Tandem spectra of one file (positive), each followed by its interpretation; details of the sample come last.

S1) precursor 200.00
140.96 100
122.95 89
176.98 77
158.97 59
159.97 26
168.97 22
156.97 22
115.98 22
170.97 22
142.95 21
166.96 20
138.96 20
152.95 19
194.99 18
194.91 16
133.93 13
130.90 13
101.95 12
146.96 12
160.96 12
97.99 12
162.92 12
Reads as inorganic or metal-containing ion. Confidence 0.65. It comes off at 13.4 min.

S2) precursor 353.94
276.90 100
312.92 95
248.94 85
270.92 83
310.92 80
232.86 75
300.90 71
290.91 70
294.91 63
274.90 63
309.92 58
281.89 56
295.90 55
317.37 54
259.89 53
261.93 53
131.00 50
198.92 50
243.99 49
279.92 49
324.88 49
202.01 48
Reads as inorganic or metal-containing ion. Confidence 0.65. It comes off at 13.4 min.

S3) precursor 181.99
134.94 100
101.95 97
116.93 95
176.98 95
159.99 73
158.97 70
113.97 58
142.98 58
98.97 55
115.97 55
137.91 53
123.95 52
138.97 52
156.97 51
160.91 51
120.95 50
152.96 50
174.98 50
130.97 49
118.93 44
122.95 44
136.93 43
Reads as inorganic or metal-containing ion. Confidence 0.65. It comes off at 13.5 min.

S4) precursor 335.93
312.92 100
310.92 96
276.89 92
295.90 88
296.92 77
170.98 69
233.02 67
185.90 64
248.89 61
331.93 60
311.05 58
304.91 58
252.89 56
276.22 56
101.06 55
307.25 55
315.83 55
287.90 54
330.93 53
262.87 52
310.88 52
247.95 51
Reads as inorganic or metal-containing ion. Confidence 0.65. It comes off at 13.5 min.

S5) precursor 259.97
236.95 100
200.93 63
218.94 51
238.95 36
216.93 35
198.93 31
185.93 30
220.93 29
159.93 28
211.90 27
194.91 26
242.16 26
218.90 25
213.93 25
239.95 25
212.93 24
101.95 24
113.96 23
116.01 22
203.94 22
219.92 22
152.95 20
Reads as inorganic or metal-containing ion. Confidence 0.65. It comes off at 13.5 min.

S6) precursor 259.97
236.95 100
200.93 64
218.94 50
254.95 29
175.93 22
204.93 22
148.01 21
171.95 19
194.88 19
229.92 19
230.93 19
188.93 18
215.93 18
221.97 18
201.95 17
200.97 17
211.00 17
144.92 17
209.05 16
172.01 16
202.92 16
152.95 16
Reads as inorganic or metal-containing ion. Confidence 0.65. It comes off at 13.5 min.

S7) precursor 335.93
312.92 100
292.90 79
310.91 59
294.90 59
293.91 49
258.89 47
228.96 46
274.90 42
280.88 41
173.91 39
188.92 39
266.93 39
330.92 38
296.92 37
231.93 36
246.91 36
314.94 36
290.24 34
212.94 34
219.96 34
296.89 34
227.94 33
Reads as inorganic or metal-containing ion. Confidence 0.65. It comes off at 13.5 min.

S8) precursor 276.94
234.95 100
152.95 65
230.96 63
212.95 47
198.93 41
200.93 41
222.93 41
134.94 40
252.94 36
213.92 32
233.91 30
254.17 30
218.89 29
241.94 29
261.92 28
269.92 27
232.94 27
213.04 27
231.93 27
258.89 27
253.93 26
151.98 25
Reads as inorganic or metal-containing ion. Confidence 0.65. It comes off at 13.5 min.

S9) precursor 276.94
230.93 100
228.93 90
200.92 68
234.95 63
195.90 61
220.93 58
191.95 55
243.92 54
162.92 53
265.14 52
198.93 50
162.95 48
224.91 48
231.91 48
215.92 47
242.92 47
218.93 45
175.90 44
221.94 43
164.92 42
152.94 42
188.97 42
Reads as inorganic or metal-containing ion. Confidence 0.65. It comes off at 13.6 min.

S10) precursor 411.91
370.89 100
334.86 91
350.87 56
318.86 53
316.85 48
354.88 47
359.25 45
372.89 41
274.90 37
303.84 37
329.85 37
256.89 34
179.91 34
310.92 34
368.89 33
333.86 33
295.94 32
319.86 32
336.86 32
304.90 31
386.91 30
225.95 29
Reads as inorganic or metal-containing ion. Confidence 0.65. It comes off at 13.6 min.

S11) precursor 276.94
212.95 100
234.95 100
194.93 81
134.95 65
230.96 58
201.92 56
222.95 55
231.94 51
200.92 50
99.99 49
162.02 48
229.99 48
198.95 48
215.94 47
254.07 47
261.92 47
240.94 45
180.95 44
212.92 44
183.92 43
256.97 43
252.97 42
Reads as inorganic or metal-containing ion. Confidence 0.65. It comes off at 13.6 min.

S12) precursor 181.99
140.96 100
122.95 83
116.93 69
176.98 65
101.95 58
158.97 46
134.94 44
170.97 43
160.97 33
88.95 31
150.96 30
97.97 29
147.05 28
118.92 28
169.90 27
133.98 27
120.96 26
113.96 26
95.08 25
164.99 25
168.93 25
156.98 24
Reads as inorganic or metal-containing ion. Confidence 0.65. It comes off at 13.6 min.

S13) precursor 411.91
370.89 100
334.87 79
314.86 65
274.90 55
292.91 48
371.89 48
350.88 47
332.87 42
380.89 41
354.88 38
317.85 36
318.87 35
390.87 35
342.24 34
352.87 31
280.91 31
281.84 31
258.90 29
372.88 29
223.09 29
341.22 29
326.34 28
Reads as inorganic or metal-containing ion. Confidence 0.65. It comes off at 13.6 min.

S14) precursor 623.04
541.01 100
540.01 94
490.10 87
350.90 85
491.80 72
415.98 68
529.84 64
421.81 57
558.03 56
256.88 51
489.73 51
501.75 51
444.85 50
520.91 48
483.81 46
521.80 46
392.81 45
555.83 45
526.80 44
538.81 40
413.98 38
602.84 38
Reads as inorganic or metal-containing ion. Confidence 0.65. It comes off at 13.6 min.

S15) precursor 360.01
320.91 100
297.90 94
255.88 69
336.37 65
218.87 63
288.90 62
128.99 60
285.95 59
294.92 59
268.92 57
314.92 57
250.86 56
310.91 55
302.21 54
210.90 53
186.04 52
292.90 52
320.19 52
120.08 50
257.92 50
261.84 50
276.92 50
Reads as inorganic or metal-containing ion. Confidence 0.65. It comes off at 13.6 min.

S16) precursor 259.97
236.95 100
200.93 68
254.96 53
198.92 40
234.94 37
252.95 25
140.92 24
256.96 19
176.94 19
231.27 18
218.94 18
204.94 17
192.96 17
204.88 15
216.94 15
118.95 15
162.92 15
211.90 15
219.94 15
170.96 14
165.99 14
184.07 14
Reads as inorganic or metal-containing ion. Confidence 0.65. It comes off at 13.6 min.

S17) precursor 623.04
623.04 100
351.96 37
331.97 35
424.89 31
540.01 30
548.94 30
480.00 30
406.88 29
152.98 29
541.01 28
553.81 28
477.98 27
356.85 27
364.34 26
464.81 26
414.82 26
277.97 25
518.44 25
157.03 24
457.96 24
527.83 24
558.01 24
Reads as inorganic or metal-containing ion. Confidence 0.65. It comes off at 13.7 min.

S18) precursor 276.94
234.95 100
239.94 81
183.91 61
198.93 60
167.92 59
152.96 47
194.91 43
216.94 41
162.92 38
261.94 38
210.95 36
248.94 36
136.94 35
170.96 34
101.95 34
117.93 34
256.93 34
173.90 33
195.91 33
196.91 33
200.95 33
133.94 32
Reads as inorganic or metal-containing ion. Confidence 0.65. It comes off at 13.7 min.

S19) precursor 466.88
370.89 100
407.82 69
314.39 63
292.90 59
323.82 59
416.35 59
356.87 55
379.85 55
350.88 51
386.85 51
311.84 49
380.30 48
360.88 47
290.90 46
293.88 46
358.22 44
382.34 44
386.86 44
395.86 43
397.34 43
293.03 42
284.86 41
Reads as inorganic or metal-containing ion. Confidence 0.65. It comes off at 13.7 min.

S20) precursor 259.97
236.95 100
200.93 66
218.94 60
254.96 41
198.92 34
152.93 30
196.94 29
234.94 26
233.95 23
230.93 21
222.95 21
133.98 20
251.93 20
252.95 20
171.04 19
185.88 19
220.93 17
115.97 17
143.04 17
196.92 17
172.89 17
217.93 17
Reads as inorganic or metal-containing ion. Confidence 0.65. It comes off at 13.7 min.

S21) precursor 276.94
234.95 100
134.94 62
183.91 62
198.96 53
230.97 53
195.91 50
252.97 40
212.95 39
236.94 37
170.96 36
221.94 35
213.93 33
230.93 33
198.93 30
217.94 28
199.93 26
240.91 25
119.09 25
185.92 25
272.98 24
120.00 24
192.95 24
Reads as inorganic or metal-containing ion. Confidence 0.65. It comes off at 13.7 min.

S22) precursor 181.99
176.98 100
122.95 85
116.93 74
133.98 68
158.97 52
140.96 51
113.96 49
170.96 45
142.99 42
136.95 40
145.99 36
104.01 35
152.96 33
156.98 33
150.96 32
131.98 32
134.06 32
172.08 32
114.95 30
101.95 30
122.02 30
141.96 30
Reads as inorganic or metal-containing ion. Confidence 0.65. It comes off at 13.8 min.

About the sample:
Species: Homo sapiens
Acquired on: maXis
Preparation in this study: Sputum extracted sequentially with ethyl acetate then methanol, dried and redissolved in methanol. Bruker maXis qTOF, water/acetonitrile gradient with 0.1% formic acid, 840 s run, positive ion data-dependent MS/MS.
Material: sputum
Extract: ethyl acetate then methanol
Method: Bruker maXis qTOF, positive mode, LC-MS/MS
Clinical group: cystic fibrosis
Study: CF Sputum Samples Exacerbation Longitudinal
Keywords: cystic fibrosis, sputum
Accession: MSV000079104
